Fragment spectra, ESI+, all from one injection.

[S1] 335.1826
strong (>30%): 335.1834 [C17H28NaO5+ (precursor)]
medium (5-30%): 147.1168 [C11H15+ (loss of C6H13NaO5)] 133.1012 [C10H13+] 119.0863 [C9H11+]
weak (<5%): 299.2357 271.2071 270.9403 256.8479 200.7705 173.1317 [C13H17+ (loss of C4H11NaO5)] 159.1168 [C12H15+ (loss of C5H13NaO5)] 149.1319 [C11H17+ (loss of C6H11NaO5)] 121.1013 [C9H13+] 109.1011 [C8H13+] 107.0858 [C8H11+] 99.9345 95.0858 [C7H11+] 88.0758
Annotation?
[M+Na]+ of C17H28O5; a weak lead is Arteether, CCOC1OC2OC3(C)CCC4C(C)CCC(C1C)C24OO3 or something close to it. Class: Prenol lipids. Eluted at 5.0 min.
Candidates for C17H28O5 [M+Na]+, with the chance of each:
Arteether, CCOC1OC2OC3(C)CCC4C(C)CCC(C1C)C24OO3 (0.33)
COC1OC2OC3(C)CCC4C(C)CCC(C1(C)C)C24OO3 (0.07)
other (0.60)

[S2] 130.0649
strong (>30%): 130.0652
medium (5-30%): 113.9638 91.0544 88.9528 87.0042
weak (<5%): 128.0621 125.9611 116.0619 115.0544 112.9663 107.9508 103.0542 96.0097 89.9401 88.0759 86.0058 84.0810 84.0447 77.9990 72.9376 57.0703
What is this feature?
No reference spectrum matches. Formula: undetermined. Losses from the precursor: HCN to 103.0542. Fragments with one fitting formula: 103.0542 C8H7+. Eluted at 4.9 min.

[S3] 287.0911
strong (>30%): 287.0911 [C16H15O5+ (precursor)] 167.0340 [C8H7O4+ (loss of C8H8O)] 147.0442 [C9H7O2+ (loss of C7H8O3)]
weak (<5%): 241.1961 168.0373 159.1163 133.1011 119.0492 [C8H7O+ (loss of C8H8O4)] 107.0498 95.0854 81.0703 69.0703
What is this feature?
[M+H]+ of C16H14O5, probably Sakuranetin, COc1cc(O)c2c(c1)OC(c1ccc(O)cc1)CC2=O. Eluted at 5.0 min.
Candidates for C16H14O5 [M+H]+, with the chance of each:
Sakuranetin, COc1cc(O)c2c(c1)OC(c1ccc(O)cc1)CC2=O (0.73)
other (0.27)

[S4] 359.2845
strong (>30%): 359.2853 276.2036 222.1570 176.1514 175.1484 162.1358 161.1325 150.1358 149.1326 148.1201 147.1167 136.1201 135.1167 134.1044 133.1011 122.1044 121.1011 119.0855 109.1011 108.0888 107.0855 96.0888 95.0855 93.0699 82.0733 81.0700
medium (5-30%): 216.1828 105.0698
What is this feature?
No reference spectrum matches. Formula: undetermined. Fragments with one fitting formula: 149.1326 C11H17+, 147.1167 C11H15+, 135.1167 C10H15+, 133.1011 C10H13+, 121.1011 C9H13+, 119.0855 C9H11+, 109.1011 C8H13+, 107.0855 C8H11+, 105.0698 C8H9+, 95.0855 C7H11+, 93.0699 C7H9+, 81.0700 C6H9+. Eluted at 5.1 min.

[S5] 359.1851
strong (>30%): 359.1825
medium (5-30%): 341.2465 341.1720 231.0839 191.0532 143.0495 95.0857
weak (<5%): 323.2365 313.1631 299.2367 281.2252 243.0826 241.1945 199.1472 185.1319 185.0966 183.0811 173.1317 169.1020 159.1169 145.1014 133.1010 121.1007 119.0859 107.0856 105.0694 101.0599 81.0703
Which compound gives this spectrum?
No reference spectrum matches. Formula: undetermined. Fragments with one fitting formula: 169.1020 C13H13+, 159.1169 C12H15+, 145.1014 C11H13+, 133.1010 C10H13+, 121.1007 C9H13+, 119.0859 C9H11+, 107.0856 C8H11+, 105.0694 C8H9+, 101.0599 C5H9O2+, 95.0857 C7H11+, 81.0703 C6H9+. Eluted at 4.9 min.

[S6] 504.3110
strong (>30%): 504.3115 [C27H47NNaO4S+ (precursor)]
medium (5-30%): 440.3135 [C26H43NNaO3+ (loss of CH4OS)] 132.1020 [C6H14NO2+] 86.0966 [C5H12N+]
weak (<5%): 441.3170 191.9218 172.9100 122.0573 [C5H9NNaO+] 93.0696 [C7H9+] 92.9302
Identity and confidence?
Likely formula C27H47NO4S ([M+Na]+, ion C27H47NNaO4S+). Class: Steroids and steroid derivatives. Another ion of the same compound would help confirm this. Eluted at 4.9 min.

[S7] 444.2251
strong (>30%): 444.2272 [C25H31N3NaO3+ (precursor)] 315.1670 [C16H24N2NaO3+ (loss of C9H7N)] 202.0839 [C10H13NNaO2+] 148.0738 [C7H11NNaO+]
medium (5-30%): 427.2846 399.2921 327.1677 [C17H24N2NaO3+ (loss of C8H7N)] 253.1952 [C19H25+ (loss of C6H6N3NaO3)] 149.0961 [C10H13O+] 133.1010 [C10H13+] 130.0649 [C9H8N+] 95.0854 [C7H11+] 91.0544 [C7H7+] 75.0268 72.0809 [C4H10N+]
weak (<5%): 405.2855 161.1331 [C12H17+] 145.1005 [C11H13+] 123.0805 [C8H11O+] 119.0856 [C9H11+] 107.0855 [C8H11+] 93.1039 82.9113 61.9971
Which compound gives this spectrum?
Tentative composition C25H31N3NaO3+. Eluted at 4.9 min.

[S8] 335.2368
strong (>30%): 335.2383 [C24H31O+ (precursor)]
medium (5-30%): 317.2238 277.1950 [C21H25+ (loss of C3H6O)] 211.1478 [C16H19+ (loss of C8H12O)] 159.1171 [C12H15+ (loss of C12H16O)] 121.1013 [C9H13+] 109.1015 [C8H13+] 107.0857 [C8H11+] 95.0857 [C7H11+] 93.0701 [C7H9+] 81.0701 [C6H9+]
weak (<5%): 223.1486 [C17H19+ (loss of C7H12O)] 215.1429 [C15H19O+ (loss of C9H12)] 210.1124 209.1337 185.1327 [C14H17+ (loss of C10H14O)] 173.1329 [C13H17+ (loss of C11H14O)] 161.1336 [C12H17+ (loss of C12H14O)] 157.1013 [C12H13+ (loss of C12H18O)] 149.1325 [C11H17+ (loss of C13H14O)] 149.0961 [C10H13O+ (loss of C14H18)] 147.1171 [C11H15+ (loss of C13H16O)] 145.1012 [C11H13+ (loss of C13H18O)] 135.1170 [C10H15+] 133.1010 [C10H13+] 131.0860 [C10H11+] 105.0698 [C8H9+] 55.0546 [C4H7+]
What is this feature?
Composition C24H31O+; not identified further. This scan alone may not settle the call. Eluted at 4.9 min.

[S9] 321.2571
strong (>30%): 321.2577 [C24H33+ (precursor)]
medium (5-30%): 265.1952 [C20H25+ (loss of C4H8)] 225.1640 [C17H21+ (loss of C7H12)] 211.1483 [C16H19+ (loss of C8H14)] 173.1327 [C13H17+ (loss of C11H16)] 159.1170 [C12H15+ (loss of C12H18)] 145.1012 [C11H13+ (loss of C13H20)] 105.0699 [C8H9+] 95.0856 [C7H11+] 81.0701 [C6H9+]
weak (<5%): 279.2102 [C21H27+ (loss of C3H6)] 251.1796 [C19H23+ (loss of C5H10)] 239.1796 [C18H23+ (loss of C6H10)] 227.1794 [C17H23+ (loss of C7H10)] 213.1640 [C16H21+ (loss of C8H12)] 199.1482 [C15H19+ (loss of C9H14)] 197.1325 [C15H17+ (loss of C9H16)] 185.1325 [C14H17+ (loss of C10H16)] 171.1170 [C13H15+ (loss of C11H18)] 157.1012 [C12H13+ (loss of C12H20)] 149.1326 [C11H17+ (loss of C13H16)] 147.1170 [C11H15+ (loss of C13H18)] 135.1168 [C10H15+ (loss of C14H18)] 131.0856 [C10H11+ (loss of C14H22)] 121.1012 [C9H13+] 119.0855 [C9H11+] 109.1013 [C8H13+] 107.0856 [C8H11+]
Identity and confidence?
Tentative composition C24H33+. This scan alone may not settle the call. Eluted at 5.1 min.
Candidates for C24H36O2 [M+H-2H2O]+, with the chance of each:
CC12CCC(O)CC1=CC(O)C1C2CCC2(C)C(C3=CCCC3)CCC12 (0.26)
CC#CC(C)(O)C1CCC2C3CC=C4CC(O)CCC4(C)C3CCC21C (0.05)
CC12CCC(C3=CCCC3)CC1=CC(O)C1C2CCC2(C)C(O)CCC12 (0.05)
C=CCC1(O)CC2C3CC=C4CC(O)CCC4(C)C3CCC2(C)C1=CC (0.03)
other (0.61)

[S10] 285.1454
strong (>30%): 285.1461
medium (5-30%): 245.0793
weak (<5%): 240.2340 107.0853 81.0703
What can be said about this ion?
Tentative composition C16H22NaO3+. Another ion of the same compound would help confirm this. Eluted at 5.0 min.

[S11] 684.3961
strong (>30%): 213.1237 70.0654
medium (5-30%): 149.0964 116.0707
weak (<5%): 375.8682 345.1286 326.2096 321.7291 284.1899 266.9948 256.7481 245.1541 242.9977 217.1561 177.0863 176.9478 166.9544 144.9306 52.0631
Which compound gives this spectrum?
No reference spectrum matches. Formula: undetermined. Fragments with one fitting formula: 149.0964 C10H13O+, 116.0707 C5H10NO2+, 70.0654 C4H8N+. Eluted at 5.1 min.

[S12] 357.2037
strong (>30%): 357.2047 [C20H30NaO4+ (precursor)]
medium (5-30%): 338.2546 255.2058 228.1833 214.1671 200.1518 173.1330 [C13H17+ (loss of C7H13NaO4)] 162.1366 161.1328 [C12H17+ (loss of C8H13NaO4)] 160.1204 159.1170 [C12H15+ (loss of C8H15NaO4)] 149.1328 [C11H17+] 147.1167 [C11H15+] 146.1043 145.1013 [C11H13+] 135.1167 [C10H15+] 133.1014 [C10H13+] 121.1014 [C9H13+] 120.0888 119.0859 [C9H11+] 109.1013 [C8H13+] 107.0858 [C8H11+] 105.0699 [C8H9+] 95.0857 [C7H11+] 93.0700 [C7H9+] 85.0650 [C5H9O+] 81.0701 [C6H9+] 67.0547 [C5H7+]
What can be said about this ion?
Tentative composition C20H30NaO4+. Eluted at 4.9 min.

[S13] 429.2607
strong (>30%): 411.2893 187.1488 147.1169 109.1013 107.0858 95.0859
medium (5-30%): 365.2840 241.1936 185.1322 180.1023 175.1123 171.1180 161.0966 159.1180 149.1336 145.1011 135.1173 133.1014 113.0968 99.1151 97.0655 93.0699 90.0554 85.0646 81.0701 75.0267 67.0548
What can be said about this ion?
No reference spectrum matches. Formula: undetermined. Fragments with one fitting formula: 147.1169 C11H15+, 145.1011 C11H13+, 135.1173 C10H15+, 133.1014 C10H13+, 113.0968 C7H13O+, 109.1013 C8H13+, 107.0858 C8H11+, 97.0655 C6H9O+, 95.0859 C7H11+, 93.0699 C7H9+, 90.0554 C3H8NO2+, 81.0701 C6H9+, 67.0548 C5H7+. Eluted at 5.0 min.

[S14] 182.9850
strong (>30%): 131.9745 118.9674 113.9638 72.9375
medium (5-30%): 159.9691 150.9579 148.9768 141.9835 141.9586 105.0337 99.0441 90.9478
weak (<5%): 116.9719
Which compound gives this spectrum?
Reads as inorganic or metal-containing ion. Eluted at 5.0 min.

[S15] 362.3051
strong (>30%): 362.3057 [C23H40NO2+ (precursor)] 91.0543 [C7H7+]
medium (5-30%): 270.2427 [C16H32NO2+ (loss of C7H8)] 58.0656 [C3H8N+]
weak (<5%): 271.2459 92.0576
What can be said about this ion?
Likely C[N+](C)(CCCCCCCCCCCCCC(=O)O)Cc1ccccc1 or a close isomer (C23H40NO2, [M]+). Class: Benzene and substituted derivatives. Eluted at 5.0 min.
Candidates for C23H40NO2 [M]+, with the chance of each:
C[N+](C)(CCCCCCCCCCCCCC(=O)O)Cc1ccccc1 (0.77)
other (0.23)

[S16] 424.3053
strong (>30%): 389.2683 [C24H37O4+ (loss of H2O + NH3)] 371.2583 [C24H35O3+ (loss of 2 H2O + NH3)] 353.2481 [C24H33O2+ (loss of H9NO3)] 335.2367 [C24H31O+ (loss of H11NO4)]
medium (5-30%): 354.2518 343.2640 [C23H35O2+ (loss of CH7NO3)] 325.2530 [C23H33O+ (loss of CH9NO4)] 229.1580 [C16H21O+ (loss of C8H21NO4)] 211.1486 [C16H19+] 197.1328 [C15H17+] 195.1381 [C12H19O2+] 189.1275 [C13H17O+] 177.1274 [C12H17O+] 173.1328 [C13H17+] 163.1122 [C11H15O+] 159.1171 [C12H15+] 157.1013 [C12H13+] 147.1173 [C11H15+] 145.1013 [C11H13+] 135.1169 [C10H15+] 133.1013 [C10H13+] 121.1013 [C9H13+] 119.0856 [C9H11+] 109.1013 [C8H13+] 107.0855 [C8H11+] 105.0699 [C8H9+] 95.0855 [C7H11+] 81.0701 [C6H9+]
What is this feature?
Likely CC(CCC(=O)O)C1CCC2C3C(=O)C(O)C4CC(O)CCC4(C)C3CCC12C or a close isomer (C24H38O5, [M+NH4]+). Class: Steroids and steroid derivatives. Eluted at 4.8 min.
Candidates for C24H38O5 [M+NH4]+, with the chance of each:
CC(CCC(=O)O)C1CCC2C3C(=O)C(O)C4CC(O)CCC4(C)C3CCC12C (0.11)
other (0.89)

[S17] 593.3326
strong (>30%): 180.1020 [C10H14NO2+]
medium (5-30%): 347.1612 [C18H23N2O5+] 303.1700 [C17H23N2O3+] 299.1748 [C18H23N2O2+] 259.1811 [C16H23N2O+] 181.1052 136.1122 [C9H14N+] 124.0759 [C7H10NO+]
weak (<5%): 304.1736 301.1542
Annotation?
[M+H]+ of C33H44N4O6; best candidate, uncertain: Urobilinogen, CCC1=C(C)C(Cc2[nH]c(Cc3[nH]c(CC4NC(=O)C(C)=C4CC)c(C)c3CCC(=O)O)c(CCC(=O)O)c2C)NC1=O. Eluted at 5.0 min.
Candidates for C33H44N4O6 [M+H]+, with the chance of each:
Urobilinogen, CCC1=C(C)C(Cc2[nH]c(Cc3[nH]c(CC4NC(=O)C(C)=C4CC)c(C)c3CCC(=O)O)c(CCC(=O)O)c2C)NC1=O (0.61)
CCC1=C(C)C(Cc2[nH]c(Cc3[nH]c(CC4NC(=O)C(CC)=C4C)c(C)c3CCC(=O)O)c(CCC(=O)O)c2C)NC1=O (0.08)
other (0.31)

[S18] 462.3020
strong (>30%): 462.3031 [C27H44NO3S+ (precursor)] 335.2371 [C24H31O+ (loss of C3H13NO2S)] 75.0266 [C3H7S+]
medium (5-30%): 444.2933 [C27H42NO2S+ (loss of H2O)] 426.2824 [C27H40NOS+ (loss of 2 H2O)] 353.2485 [C24H33O2+ (loss of C3H11NOS)] 336.2409 317.2260 [C24H29+ (loss of C3H15NO3S)] 253.1598 [C18H21O+] 235.1486 [C18H19+] 227.1432 [C16H19O+] 209.1326 [C16H17+] 92.0530 [C3H10NS+]
weak (<5%): 445.2993 378.2803 318.1897 225.1649 223.1492 [C17H19+] 199.1488 [C15H19+] 183.1179 175.1128 159.1179 157.1018 145.1017 121.1017 105.0704 98.0605 95.0860 [C7H11+]
What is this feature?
[M+H-H2O]+ of C27H45NO4S; best candidate, uncertain: CSCCNC(=O)CCC(C)C1CCC2C3C(=O)CC4CC(O)CCC4(C)C3CC(O)C12C. Eluted at 4.8 min.
Candidates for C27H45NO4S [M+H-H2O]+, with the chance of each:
CSCCNC(=O)CCC(C)C1CCC2C3C(=O)CC4CC(O)CCC4(C)C3CC(O)C12C (0.57)
other (0.43)

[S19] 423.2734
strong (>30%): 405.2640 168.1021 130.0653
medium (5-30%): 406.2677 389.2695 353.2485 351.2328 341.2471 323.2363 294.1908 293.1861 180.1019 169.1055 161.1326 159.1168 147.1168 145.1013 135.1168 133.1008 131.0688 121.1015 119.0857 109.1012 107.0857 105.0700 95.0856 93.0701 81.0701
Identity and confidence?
Composition C24H39O6+; not identified further. This scan alone may not settle the call. Eluted at 4.9 min.

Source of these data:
Organism or sample type: Rattus norvegicus
Instrument: Q Exactive
Study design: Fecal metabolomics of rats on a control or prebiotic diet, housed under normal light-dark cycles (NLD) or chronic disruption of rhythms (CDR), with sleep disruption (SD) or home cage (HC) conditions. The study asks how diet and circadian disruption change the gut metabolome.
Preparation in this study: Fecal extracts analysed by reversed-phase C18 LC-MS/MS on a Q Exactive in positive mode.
Treatment: control diet
Setting: normal light-dark cycle
Material: feces
Title: ONR Primary - Rat - fecal
Accession: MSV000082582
